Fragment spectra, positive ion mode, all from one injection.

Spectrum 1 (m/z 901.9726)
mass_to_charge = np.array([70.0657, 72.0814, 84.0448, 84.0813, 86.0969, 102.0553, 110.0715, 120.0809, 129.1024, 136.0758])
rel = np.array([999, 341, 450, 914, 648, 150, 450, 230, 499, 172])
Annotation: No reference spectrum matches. No formula scored well. Small ions: 120.0809 C8H10N+, 110.0715 C5H8N3+, 102.0553 C4H8NO2+, 86.0969 C5H12N+, 84.0813 C5H10N+, 84.0448 C4H6NO+, 72.0814 C4H10N+, 70.0657 C4H8N+. Often a marker: 120.0809 (phenylalanine immonium), 110.0715 (histidine immonium), 86.0969 (leucine or isoleucine immonium); isomers are possible. Elutes at 367 s.

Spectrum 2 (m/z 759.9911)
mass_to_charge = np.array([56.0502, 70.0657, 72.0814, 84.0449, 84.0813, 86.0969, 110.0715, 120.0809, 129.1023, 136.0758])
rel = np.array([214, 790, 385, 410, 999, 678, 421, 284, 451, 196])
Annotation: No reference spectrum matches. No formula scored well. Small ions: 120.0809 C8H10N+, 110.0715 C5H8N3+, 86.0969 C5H12N+, 84.0813 C5H10N+, 84.0449 C4H6NO+, 72.0814 C4H10N+, 70.0657 C4H8N+, 56.0502 C3H6N+. Often a marker: 120.0809 (phenylalanine immonium), 110.0715 (histidine immonium), 84.0813 (lysine or pipecolate immonium); isomers are possible. Elutes at 363 s.

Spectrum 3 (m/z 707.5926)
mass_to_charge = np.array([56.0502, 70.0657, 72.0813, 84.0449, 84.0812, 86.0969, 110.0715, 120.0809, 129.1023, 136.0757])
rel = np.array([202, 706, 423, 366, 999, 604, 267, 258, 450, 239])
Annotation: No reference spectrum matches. No formula scored well. Small ions: 120.0809 C8H10N+, 110.0715 C5H8N3+, 86.0969 C5H12N+, 84.0812 C5H10N+, 84.0449 C4H6NO+, 72.0813 C4H10N+, 70.0657 C4H8N+, 56.0502 C3H6N+. Often a marker: 120.0809 (phenylalanine immonium), 110.0715 (histidine immonium), 86.0969 (leucine or isoleucine immonium); isomers are possible. Elutes at 363 s.

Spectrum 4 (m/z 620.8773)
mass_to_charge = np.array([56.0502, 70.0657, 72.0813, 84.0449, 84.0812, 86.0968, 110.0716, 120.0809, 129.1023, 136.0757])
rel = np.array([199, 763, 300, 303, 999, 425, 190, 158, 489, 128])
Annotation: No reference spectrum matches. No formula scored well. Small ions: 120.0809 C8H10N+, 86.0968 C5H12N+, 84.0812 C5H10N+, 84.0449 C4H6NO+, 72.0813 C4H10N+, 70.0657 C4H8N+, 56.0502 C3H6N+. Often a marker: 120.0809 (phenylalanine immonium), 86.0968 (leucine or isoleucine immonium), 84.0812 (lysine or pipecolate immonium); isomers are possible. Elutes at 366 s.

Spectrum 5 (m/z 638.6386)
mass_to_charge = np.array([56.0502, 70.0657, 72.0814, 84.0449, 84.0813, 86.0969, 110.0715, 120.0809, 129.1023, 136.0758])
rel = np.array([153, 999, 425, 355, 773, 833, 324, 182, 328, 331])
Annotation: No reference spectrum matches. No formula scored well. Small ions: 120.0809 C8H10N+, 110.0715 C5H8N3+, 86.0969 C5H12N+, 84.0813 C5H10N+, 84.0449 C4H6NO+, 72.0814 C4H10N+, 70.0657 C4H8N+, 56.0502 C3H6N+. Often a marker: 120.0809 (phenylalanine immonium), 110.0715 (histidine immonium), 86.0969 (leucine or isoleucine immonium); isomers are possible. Elutes at 363 s.

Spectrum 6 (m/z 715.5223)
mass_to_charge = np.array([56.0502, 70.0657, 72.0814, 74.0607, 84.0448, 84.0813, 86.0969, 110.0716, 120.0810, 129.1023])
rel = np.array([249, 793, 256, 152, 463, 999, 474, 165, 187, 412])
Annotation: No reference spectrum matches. No formula scored well. Small ions: 120.0810 C8H10N+, 110.0716 C5H8N3+, 86.0969 C5H12N+, 84.0813 C5H10N+, 84.0448 C4H6NO+, 74.0607 C3H8NO+, 72.0814 C4H10N+, 70.0657 C4H8N+, 56.0502 C3H6N+. Often a marker: 120.0810 (phenylalanine immonium), 110.0716 (histidine immonium), 86.0969 (leucine or isoleucine immonium); isomers are possible. Elutes at 371 s.

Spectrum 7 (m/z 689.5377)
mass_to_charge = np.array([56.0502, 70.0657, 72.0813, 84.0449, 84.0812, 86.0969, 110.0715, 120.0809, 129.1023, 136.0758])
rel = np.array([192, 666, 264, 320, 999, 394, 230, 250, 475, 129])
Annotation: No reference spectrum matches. No formula scored well. Small ions: 120.0809 C8H10N+, 110.0715 C5H8N3+, 86.0969 C5H12N+, 84.0812 C5H10N+, 84.0449 C4H6NO+, 72.0813 C4H10N+, 70.0657 C4H8N+, 56.0502 C3H6N+. Often a marker: 120.0809 (phenylalanine immonium), 110.0715 (histidine immonium), 86.0969 (leucine or isoleucine immonium); isomers are possible. Elutes at 365 s.

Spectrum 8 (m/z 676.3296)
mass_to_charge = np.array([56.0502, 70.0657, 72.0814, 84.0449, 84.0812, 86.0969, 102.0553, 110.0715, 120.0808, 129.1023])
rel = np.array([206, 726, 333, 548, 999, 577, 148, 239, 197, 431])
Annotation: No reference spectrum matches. No formula scored well. Small ions: 120.0808 C8H10N+, 110.0715 C5H8N3+, 102.0553 C4H8NO2+, 86.0969 C5H12N+, 84.0812 C5H10N+, 84.0449 C4H6NO+, 72.0814 C4H10N+, 70.0657 C4H8N+, 56.0502 C3H6N+. Often a marker: 120.0808 (phenylalanine immonium), 110.0715 (histidine immonium), 86.0969 (leucine or isoleucine immonium); isomers are possible. Elutes at 364 s.

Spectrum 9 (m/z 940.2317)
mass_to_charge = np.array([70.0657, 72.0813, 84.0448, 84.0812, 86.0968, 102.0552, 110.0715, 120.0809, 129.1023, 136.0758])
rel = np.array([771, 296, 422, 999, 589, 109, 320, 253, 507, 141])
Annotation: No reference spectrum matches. No formula scored well. Small ions: 120.0809 C8H10N+, 110.0715 C5H8N3+, 102.0552 C4H8NO2+, 86.0968 C5H12N+, 84.0812 C5H10N+, 84.0448 C4H6NO+, 72.0813 C4H10N+, 70.0657 C4H8N+. Often a marker: 120.0809 (phenylalanine immonium), 110.0715 (histidine immonium), 86.0968 (leucine or isoleucine immonium); isomers are possible. Elutes at 364 s.

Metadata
Source: Golden Syrian hamster
Acquired on: Q Exactive Plus
Method: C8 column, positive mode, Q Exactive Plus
Treatment: no antibiotics
Material: gut
Health: infected with Leishmania donovani
Title: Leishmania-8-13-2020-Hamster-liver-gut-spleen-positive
